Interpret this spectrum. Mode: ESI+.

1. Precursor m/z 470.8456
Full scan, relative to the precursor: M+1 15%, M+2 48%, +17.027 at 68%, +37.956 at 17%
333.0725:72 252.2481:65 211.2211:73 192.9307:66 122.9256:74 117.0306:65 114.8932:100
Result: Reads as inorganic or metal-containing ion. This scan alone may not settle the call. Eluted at 39.8 min. CE 30.

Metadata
Species named by the depositors: Reticulitermes speratus
Acquired on: Q Exactive
Sample: isolate: QF_MT548; tissue: Queen food; organism: Reticulitermes speratus
